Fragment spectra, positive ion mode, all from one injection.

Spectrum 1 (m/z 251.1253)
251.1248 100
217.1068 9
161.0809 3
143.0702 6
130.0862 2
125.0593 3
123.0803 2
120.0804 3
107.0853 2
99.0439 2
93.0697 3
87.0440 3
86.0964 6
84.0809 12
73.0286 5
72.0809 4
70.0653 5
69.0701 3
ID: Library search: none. No confident formula. Low-mass fragments fit 120.0804 C8H10N+, 93.0697 C7H9+, 86.0964 C5H12N+, 84.0809 C5H10N+, 73.0286 C3H5O2+, 72.0809 C4H10N+, 70.0653 C4H8N+, 69.0701 C5H9+. Possible markers: 120.0804 (phenylalanine immonium), 86.0964 (leucine or isoleucine immonium), 84.0809 (lysine or pipecolate immonium). RT 1.6 min.

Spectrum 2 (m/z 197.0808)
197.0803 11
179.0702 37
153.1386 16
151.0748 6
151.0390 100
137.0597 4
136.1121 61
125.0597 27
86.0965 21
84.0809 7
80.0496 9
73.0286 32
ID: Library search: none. No confident formula. Mass differences fit H2O to 179.0702, C2H6O to 151.0390. Low-mass fragments fit 80.0496 C5H6N+, 73.0286 C3H5O2+. RT 1.6 min.

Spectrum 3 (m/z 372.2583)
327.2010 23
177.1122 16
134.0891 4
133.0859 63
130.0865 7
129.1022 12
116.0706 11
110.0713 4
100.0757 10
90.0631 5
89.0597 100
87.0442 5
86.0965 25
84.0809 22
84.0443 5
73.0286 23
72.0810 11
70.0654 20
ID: Tentative composition C16H38NO8+. This scan alone may not settle the call. Confidence 0.78. RT 1.7 min.

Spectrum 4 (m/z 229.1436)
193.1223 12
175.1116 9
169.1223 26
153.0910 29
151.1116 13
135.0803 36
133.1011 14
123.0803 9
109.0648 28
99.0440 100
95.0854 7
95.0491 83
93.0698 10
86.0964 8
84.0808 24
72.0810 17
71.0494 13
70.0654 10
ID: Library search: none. No confident formula. Mass differences fit 2 H2O to 193.1223, C2H4O2 to 169.1223. Low-mass fragments fit 95.0854 C7H11+, 93.0698 C7H9+, 86.0964 C5H12N+, 84.0808 C5H10N+, 72.0810 C4H10N+, 71.0494 C4H7O+, 70.0654 C4H8N+. Possible markers: 84.0808 (lysine or pipecolate immonium). RT 1.7 min.

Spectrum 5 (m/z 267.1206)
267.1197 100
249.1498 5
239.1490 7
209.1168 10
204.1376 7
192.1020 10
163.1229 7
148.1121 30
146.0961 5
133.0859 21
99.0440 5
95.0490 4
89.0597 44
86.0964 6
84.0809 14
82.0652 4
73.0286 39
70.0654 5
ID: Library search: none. No confident formula. Low-mass fragments fit 163.1229 C10H15N2+, 148.1121 C10H14N+, 146.0961 C10H12N+, 89.0597 C4H9O2+, 86.0964 C5H12N+, 84.0809 C5H10N+, 73.0286 C3H5O2+, 70.0654 C4H8N+. Possible markers: 89.0597 (polyethylene glycol unit), 84.0809 (lysine or pipecolate immonium). RT 1.7 min.

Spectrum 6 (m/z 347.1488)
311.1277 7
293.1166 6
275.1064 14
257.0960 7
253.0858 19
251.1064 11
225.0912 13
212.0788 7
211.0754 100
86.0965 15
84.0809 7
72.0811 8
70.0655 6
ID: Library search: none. No confident formula. Low-mass fragments fit 86.0965 C5H12N+, 84.0809 C5H10N+, 72.0811 C4H10N+, 70.0655 C4H8N+. RT 1.7 min.

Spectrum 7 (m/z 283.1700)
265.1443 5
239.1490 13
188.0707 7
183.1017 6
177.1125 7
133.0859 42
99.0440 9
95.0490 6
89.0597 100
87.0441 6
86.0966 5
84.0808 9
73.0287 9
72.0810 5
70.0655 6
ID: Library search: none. No confident formula. Low-mass fragments fit 89.0597 C4H9O2+, 87.0441 C4H7O2+, 86.0966 C5H12N+, 84.0808 C5H10N+, 73.0287 C3H5O2+, 70.0655 C4H8N+. Possible markers: 89.0597 (polyethylene glycol unit). RT 1.7 min.

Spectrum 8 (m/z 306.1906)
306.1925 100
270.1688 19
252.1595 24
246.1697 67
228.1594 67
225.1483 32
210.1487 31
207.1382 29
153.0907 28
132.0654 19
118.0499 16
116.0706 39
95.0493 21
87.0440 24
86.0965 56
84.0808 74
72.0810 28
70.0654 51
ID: Tentative composition C14H28NO6+. This scan alone may not settle the call. Confidence 0.82. RT 1.7 min.
Structure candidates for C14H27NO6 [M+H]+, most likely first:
amiprilose, CN(C)CCCOC1C(C(O)CO)OC2OC(C)(C)OC21 (17%)
something else (83%)

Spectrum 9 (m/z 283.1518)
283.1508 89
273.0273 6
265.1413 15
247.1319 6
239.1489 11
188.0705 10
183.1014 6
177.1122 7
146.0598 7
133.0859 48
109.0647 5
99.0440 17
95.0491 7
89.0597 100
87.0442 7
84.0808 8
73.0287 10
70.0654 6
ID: Tentative composition C13H24NaO5+. This scan alone may not settle the call. Confidence 0.81. RT 1.7 min.

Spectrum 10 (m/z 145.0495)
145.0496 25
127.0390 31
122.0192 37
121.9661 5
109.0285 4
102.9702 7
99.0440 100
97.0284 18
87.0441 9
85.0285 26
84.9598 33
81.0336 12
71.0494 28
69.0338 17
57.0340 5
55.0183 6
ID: Tentative composition C6H9O4+. Confidence 0.88. RT 1.7 min.

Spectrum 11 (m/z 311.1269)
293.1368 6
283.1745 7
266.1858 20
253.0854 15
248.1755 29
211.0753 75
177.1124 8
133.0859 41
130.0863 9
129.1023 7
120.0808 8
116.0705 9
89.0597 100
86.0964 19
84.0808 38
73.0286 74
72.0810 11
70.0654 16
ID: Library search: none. Formula candidates: C11H23N2O6S+ (score 0.15, explains 81%). Low-mass fragments fit 120.0808 C8H10N+, 116.0705 C5H10NO2+, 89.0597 C4H9O2+, 86.0964 C5H12N+, 84.0808 C5H10N+, 73.0286 C3H5O2+, 72.0810 C4H10N+, 70.0654 C4H8N+. Possible markers: 89.0597 (polyethylene glycol unit), 86.0964 (leucine or isoleucine immonium), 84.0808 (lysine or pipecolate immonium). RT 1.7 min.

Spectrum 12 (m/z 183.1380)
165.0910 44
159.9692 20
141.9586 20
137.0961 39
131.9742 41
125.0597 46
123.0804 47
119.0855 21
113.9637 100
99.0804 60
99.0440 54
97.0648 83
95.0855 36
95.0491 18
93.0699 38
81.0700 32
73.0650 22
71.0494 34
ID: Likely formula C11H18O2 ([M+H]+, ion C11H19O2+). This scan alone may not settle the call. Confidence 0.70. RT 1.7 min.

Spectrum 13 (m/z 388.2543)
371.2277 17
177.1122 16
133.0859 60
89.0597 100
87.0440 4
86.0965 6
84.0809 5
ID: [M+NH4]+ of C16H34O9, probably Octaethylene glycol, OCCOCCOCCOCCOCCOCCOCCOCCO. Confidence 0.90. RT 1.8 min.
Structure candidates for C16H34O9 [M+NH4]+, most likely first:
Octaethylene glycol, OCCOCCOCCOCCOCCOCCOCCOCCO (90%)
something else (10%)

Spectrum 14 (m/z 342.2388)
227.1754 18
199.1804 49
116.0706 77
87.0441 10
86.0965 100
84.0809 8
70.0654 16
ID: [M+H]+ of C17H31N3O4; a weak lead is Ile-Ile-Pro, CCC(C)C(N)C(=O)NC(C(=O)N1CCCC1C(=O)O)C(C)CC or something close to it. Confidence 0.52. RT 1.8 min.
Structure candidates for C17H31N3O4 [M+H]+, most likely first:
Ile-Ile-Pro, CCC(C)C(N)C(=O)NC(C(=O)N1CCCC1C(=O)O)C(C)CC (25%)
Ile-Leu-Pro, CCC(C)C(N)C(=O)NC(CC(C)C)C(=O)N1CCCC1C(=O)O (8%)
Leu-Ile-Pro, CCC(C)C(NC(=O)C(N)CC(C)C)C(=O)N1CCCC1C(=O)O (5%)
Leu-Leu-Pro, CC(C)CC(N)C(=O)NC(CC(C)C)C(=O)N1CCCC1C(=O)O (5%)
something else (57%)

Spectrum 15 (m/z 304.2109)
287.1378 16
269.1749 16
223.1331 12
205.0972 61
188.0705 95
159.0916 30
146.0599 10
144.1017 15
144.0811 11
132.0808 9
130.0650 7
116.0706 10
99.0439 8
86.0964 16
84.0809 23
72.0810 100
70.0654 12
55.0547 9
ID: Tentative composition C15H30NO5+. This spectrum alone may not be enough to confirm it. Confidence 0.61. RT 1.8 min.

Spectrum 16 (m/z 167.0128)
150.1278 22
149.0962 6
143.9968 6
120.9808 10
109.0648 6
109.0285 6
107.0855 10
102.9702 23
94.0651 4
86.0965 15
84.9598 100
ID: Probably not a sample metabolite as such: calcium adduct ion, CaC5H7N2O2+. This scan alone may not settle the call. Confidence 0.86. RT 1.8 min.

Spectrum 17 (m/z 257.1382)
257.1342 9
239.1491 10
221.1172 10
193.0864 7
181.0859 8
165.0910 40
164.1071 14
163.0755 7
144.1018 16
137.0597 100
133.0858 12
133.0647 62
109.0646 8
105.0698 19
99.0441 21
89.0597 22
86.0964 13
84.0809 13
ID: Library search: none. No confident formula. Low-mass fragments fit 164.1071 C10H14NO+, 105.0698 C8H9+, 89.0597 C4H9O2+, 86.0964 C5H12N+, 84.0809 C5H10N+. Possible markers: 89.0597 (polyethylene glycol unit). RT 1.8 min.

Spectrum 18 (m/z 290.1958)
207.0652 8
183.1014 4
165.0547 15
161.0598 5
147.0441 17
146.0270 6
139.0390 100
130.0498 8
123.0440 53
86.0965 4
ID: Likely formula C14H24O5 ([M+NH4]+, ion C14H28NO5+). This scan alone may not settle the call. Confidence 0.90. RT 1.8 min.

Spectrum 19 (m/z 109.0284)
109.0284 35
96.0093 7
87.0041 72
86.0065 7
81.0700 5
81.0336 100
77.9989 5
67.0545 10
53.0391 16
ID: Fragments: 81.0336 C5H5O+, 53.0391 C4H5+. The ion is C6H5O2+. Confidence 0.96. RT 1.8 min.
Structure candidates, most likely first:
5-Hydroxymethyl-2-furancarboxaldehyde, O=Cc1ccc(CO)o1 as [M+H-H2O]+ (30%)
1,4-benzoquinone, O=C1C=CC(=O)C=C1 as [M+H]+ (10%)
1,2-Benzoquinone, O=C1C=CC=CC1=O as [M+H]+ (6%)
something else (54%)

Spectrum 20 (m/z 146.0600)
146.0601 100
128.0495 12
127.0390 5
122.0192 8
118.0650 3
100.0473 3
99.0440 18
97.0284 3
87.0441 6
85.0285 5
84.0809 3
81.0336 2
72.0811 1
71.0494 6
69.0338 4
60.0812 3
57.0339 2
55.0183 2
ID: The ion is C9H8NO+. RT 1.8 min.

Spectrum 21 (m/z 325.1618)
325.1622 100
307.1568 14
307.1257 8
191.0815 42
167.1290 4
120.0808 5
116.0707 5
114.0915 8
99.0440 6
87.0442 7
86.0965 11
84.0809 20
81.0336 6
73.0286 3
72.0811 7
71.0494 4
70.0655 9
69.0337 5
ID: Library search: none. No confident formula. Low-mass fragments fit 120.0808 C8H10N+, 114.0915 C6H12NO+, 87.0442 C4H7O2+, 86.0965 C5H12N+, 84.0809 C5H10N+, 81.0336 C5H5O+, 72.0811 C4H10N+, 70.0655 C4H8N+. Possible markers: 86.0965 (leucine or isoleucine immonium), 84.0809 (lysine or pipecolate immonium), 70.0655 (proline immonium). RT 1.8 min.

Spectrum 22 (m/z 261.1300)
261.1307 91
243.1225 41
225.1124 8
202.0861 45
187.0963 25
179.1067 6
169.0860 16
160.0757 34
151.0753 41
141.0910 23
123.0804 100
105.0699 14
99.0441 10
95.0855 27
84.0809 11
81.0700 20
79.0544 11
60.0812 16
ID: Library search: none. No confident formula. Low-mass fragments fit 105.0699 C8H9+, 95.0855 C7H11+, 81.0700 C6H9+, 79.0544 C6H7+, 60.0812 C3H10N+. RT 1.8 min.

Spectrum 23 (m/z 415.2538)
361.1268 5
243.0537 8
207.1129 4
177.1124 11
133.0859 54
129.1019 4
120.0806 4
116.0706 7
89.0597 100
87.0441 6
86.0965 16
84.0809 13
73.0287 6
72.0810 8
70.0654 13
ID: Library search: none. No confident formula. Low-mass fragments fit 116.0706 C5H10NO2+, 89.0597 C4H9O2+, 87.0441 C4H7O2+, 86.0965 C5H12N+, 84.0809 C5H10N+, 73.0287 C3H5O2+, 72.0810 C4H10N+, 70.0654 C4H8N+. Possible markers: 89.0597 (polyethylene glycol unit), 86.0965 (leucine or isoleucine immonium). RT 1.8 min.

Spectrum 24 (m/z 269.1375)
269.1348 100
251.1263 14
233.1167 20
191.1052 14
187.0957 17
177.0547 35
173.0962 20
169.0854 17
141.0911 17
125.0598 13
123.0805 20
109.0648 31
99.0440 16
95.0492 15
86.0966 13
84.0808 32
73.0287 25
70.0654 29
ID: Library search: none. No confident formula. Mass differences fit H2O to 251.1263, 2 H2O to 233.1167, C6H10O4 to 123.0805. Low-mass fragments fit 86.0966 C5H12N+, 84.0808 C5H10N+, 73.0287 C3H5O2+, 70.0654 C4H8N+. Possible markers: 86.0966 (leucine or isoleucine immonium), 84.0808 (lysine or pipecolate immonium), 70.0654 (proline immonium). RT 1.8 min.

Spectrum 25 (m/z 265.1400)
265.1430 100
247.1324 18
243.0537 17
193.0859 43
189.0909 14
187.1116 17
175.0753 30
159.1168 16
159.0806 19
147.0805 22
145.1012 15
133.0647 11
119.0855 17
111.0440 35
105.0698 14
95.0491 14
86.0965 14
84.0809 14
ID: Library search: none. No confident formula. Low-mass fragments fit 86.0965 C5H12N+, 84.0809 C5H10N+. Possible markers: 86.0965 (leucine or isoleucine immonium), 84.0809 (lysine or pipecolate immonium). RT 1.9 min.

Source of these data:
Source given for the study: environmental samples
Mass spectrometer: Q Exactive
Preparation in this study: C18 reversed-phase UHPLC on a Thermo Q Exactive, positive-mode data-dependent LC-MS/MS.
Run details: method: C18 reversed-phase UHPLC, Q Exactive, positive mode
Data set: EMP 500 Metabolomics
Tags: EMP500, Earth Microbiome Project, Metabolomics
